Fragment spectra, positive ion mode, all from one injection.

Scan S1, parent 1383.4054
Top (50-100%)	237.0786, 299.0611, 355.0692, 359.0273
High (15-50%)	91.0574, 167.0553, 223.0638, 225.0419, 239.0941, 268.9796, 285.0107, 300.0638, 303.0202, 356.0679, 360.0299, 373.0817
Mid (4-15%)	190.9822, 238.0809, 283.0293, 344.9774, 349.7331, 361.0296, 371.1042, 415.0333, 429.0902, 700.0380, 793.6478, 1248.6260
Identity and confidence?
Reads as siloxane background ion. It comes off at 687 s.

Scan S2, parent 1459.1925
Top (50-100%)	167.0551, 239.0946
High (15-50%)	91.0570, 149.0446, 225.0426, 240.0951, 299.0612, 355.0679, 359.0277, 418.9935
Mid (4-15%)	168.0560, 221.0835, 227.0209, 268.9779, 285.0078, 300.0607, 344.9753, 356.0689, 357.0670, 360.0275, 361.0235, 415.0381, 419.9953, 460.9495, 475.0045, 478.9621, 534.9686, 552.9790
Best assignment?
Reads as siloxane background ion. It comes off at 622 s.

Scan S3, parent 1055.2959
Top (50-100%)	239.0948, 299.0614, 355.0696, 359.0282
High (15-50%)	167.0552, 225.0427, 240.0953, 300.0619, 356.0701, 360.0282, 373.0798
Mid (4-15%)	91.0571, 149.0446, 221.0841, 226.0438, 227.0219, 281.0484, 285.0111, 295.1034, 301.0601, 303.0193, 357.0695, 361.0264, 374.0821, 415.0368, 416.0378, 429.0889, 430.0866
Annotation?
Reads as siloxane background ion. It comes off at 625 s.

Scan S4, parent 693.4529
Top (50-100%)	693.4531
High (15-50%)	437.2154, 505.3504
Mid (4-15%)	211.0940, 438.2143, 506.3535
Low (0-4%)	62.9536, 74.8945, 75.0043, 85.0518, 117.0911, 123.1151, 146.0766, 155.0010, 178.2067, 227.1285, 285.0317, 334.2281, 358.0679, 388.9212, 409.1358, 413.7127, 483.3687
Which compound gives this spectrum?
Ion formula probably C37H66NaO10+. It comes off at 610 s.
Peaks:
  m/z 117.0911 C6H13O2+
  m/z 211.0940 C9H16NaO4+
  m/z 227.1285 C12H19O4+
  m/z 334.2281 C24H30O+•
  m/z 437.2154 C21H34NaO8+
  m/z 483.3687 C28H51O6+
  m/z 693.4531 precursor

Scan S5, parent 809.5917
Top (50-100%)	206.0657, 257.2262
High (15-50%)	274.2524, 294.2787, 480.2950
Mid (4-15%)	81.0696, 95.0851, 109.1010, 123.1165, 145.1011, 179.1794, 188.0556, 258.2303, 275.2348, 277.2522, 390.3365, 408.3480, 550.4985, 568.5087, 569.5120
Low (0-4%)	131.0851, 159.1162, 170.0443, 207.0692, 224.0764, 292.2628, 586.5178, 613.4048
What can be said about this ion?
Low-mass fragments fit 123.1165 C9H15+, 95.0851 C7H11+, 81.0696 C6H9+. No formula scored well. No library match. It comes off at 710 s.

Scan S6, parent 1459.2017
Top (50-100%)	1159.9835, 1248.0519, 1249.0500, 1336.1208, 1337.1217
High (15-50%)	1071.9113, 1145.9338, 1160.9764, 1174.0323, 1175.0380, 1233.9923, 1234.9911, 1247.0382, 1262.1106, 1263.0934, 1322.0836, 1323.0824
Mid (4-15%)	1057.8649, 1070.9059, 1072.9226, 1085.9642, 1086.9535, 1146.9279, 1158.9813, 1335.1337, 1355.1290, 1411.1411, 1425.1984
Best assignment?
Reads as siloxane background ion. A better scan would help confirm this. It comes off at 686 s.

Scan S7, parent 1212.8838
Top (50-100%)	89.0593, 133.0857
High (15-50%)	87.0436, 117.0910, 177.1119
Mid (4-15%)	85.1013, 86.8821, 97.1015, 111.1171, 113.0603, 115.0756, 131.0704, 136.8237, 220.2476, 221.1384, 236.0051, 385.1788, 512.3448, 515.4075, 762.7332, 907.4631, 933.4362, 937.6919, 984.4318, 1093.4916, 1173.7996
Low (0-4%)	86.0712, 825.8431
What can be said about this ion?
[M+NH4]+ of C60H122O22; a weak lead is CCCCCCCCCCCCCCCCCCOCCOCCOCCOCCOCCOCCOCCOCCOCCOCCOCCOCCOCCOCCOCCOCCOCCOCCOCCOCCOCCO or something close to it. It comes off at 637 s.
Structure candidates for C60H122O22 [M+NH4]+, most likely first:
  CCCCCCCCCCCCCCCCCCOCCOCCOCCOCCOCCOCCOCCOCCOCCOCCOCCOCCOCCOCCOCCOCCOCCOCCOCCOCCOCCO (0.42)
  not listed (0.58)
Peaks:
  m/z 85.1013 C6H13+
  m/z 87.0436 C4H7O2+
  m/z 89.0593 C4H9O2+
  m/z 97.1015 C7H13+
  m/z 111.1171 C8H15+
  m/z 113.0603 C6H9O2+
  m/z 115.0756 C6H11O2+
  m/z 117.0910 C6H13O2+
  m/z 131.0704 C6H11O3+
  m/z 177.1119 C8H17O4+
  m/z 221.1384 C10H21O5+
  m/z 385.1788 C26H25O3+
  m/z 515.4075 C33H55O4+

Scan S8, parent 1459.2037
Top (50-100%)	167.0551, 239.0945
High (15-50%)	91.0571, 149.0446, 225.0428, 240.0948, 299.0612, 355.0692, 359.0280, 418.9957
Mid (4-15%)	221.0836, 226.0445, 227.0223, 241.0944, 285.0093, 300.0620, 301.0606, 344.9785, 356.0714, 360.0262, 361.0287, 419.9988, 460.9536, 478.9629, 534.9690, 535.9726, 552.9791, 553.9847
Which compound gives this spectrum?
Reads as siloxane background ion. It comes off at 663 s.

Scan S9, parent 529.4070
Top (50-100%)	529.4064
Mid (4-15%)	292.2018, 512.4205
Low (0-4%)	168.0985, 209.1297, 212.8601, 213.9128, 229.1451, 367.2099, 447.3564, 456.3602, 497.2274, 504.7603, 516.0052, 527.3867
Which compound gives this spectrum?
The ion is C28H58NaO7+. This ion alone may not settle the call. It comes off at 618 s.

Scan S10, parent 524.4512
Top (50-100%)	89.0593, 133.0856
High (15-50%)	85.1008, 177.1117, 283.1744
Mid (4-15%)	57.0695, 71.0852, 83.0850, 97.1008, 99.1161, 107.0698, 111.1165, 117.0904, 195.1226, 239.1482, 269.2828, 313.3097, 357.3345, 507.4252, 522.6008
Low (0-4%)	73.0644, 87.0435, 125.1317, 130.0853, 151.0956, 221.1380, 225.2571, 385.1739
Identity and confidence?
[M+NH4]+ of C28H58O7; a weak lead is CCCCCCCCCCCCCCCCOCCOCCOCCOCCOCCOCCO or something close to it. Class: Organooxygen compounds. It comes off at 618 s.
Structure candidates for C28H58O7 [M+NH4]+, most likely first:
  CCCCCCCCCCCCCCCCOCCOCCOCCOCCOCCOCCO (0.55)
  not listed (0.45)
Peaks:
  m/z 57.0695 C4H9+
  m/z 71.0852 C5H11+
  m/z 83.0850 C6H11+
  m/z 85.1008 C6H13+
  m/z 97.1008 C7H13+
  m/z 99.1161 C7H15+
  m/z 107.0698 C4H11O3+
  m/z 111.1165 C8H15+
  m/z 117.0904 C6H13O2+
  m/z 195.1226 C8H19O5+
  m/z 239.1482 C10H23O6+
  m/z 269.2828 C18H37O+
  m/z 283.1744 C12H27O7+
  m/z 507.4252 C28H59O7+ loss of NH3

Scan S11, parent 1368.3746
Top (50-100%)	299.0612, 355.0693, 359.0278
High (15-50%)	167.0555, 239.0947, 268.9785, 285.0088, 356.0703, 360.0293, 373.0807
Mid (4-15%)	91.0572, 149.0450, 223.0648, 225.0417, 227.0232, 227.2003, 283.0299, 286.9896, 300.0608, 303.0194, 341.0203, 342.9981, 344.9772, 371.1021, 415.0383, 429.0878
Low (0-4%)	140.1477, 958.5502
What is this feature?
Reads as siloxane background ion. It comes off at 635 s.

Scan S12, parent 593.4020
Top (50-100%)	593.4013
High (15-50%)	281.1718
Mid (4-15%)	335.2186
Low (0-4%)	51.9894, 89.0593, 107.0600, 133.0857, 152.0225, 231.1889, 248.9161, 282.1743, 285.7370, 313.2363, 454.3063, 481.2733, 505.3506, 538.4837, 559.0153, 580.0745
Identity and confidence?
Low-mass fragments fit 89.0593 C4H9O2+. No formula scored well. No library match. It comes off at 633 s.

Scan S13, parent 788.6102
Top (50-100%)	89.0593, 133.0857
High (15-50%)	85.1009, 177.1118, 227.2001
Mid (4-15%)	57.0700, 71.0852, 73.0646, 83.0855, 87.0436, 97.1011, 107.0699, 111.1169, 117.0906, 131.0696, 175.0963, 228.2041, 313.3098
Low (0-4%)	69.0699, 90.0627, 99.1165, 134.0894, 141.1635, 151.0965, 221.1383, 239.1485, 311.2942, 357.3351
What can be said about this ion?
[M+NH4]+ of C40H82O13; a weak lead is CCCCCCCCCCCCCCCCOCCOCCOCCOCCOCCOCCOCCOCCOCCOCCOCCOCCO or something close to it. Class: Organooxygen compounds. It comes off at 612 s.
Structure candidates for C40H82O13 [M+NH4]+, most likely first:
  CCCCCCCCCCCCCCCCOCCOCCOCCOCCOCCOCCOCCOCCOCCOCCOCCOCCO (0.38)
  CCCCCCCCC(CCCCCC)COCCOCCOCCOCCOCCOCCOCCOCCOCCOCCOCCOCCO (0.05)
  CCCCCCCCCCCCC(CC)COCCOCCOCCOCCOCCOCCOCCOCCOCCOCCOCCOCCO (0.04)
  not listed (0.53)
Peaks:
  m/z 57.0700 C4H9+
  m/z 71.0852 C5H11+
  m/z 73.0646 C4H9O+
  m/z 83.0855 C6H11+
  m/z 85.1009 C6H13+
  m/z 87.0436 C4H7O2+
  m/z 89.0593 C4H9O2+
  m/z 97.1011 C7H13+
  m/z 107.0699 C4H11O3+
  m/z 111.1169 C8H15+
  m/z 117.0906 C6H13O2+
  m/z 131.0696 C6H11O3+
  m/z 175.0963 C8H15O4+
  m/z 177.1118 C8H17O4+
  m/z 227.2001 C14H27O2+
  m/z 313.3098 C20H41O2+

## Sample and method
Instrument: LTQ Orbitrap Elite
Material: palytoxin standard
Run type: standard
Method: HCD 25 fragmentation
Project: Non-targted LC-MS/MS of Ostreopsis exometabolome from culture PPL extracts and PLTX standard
Keywords: Ostreopsis, DOM, exometabolome
MassIVE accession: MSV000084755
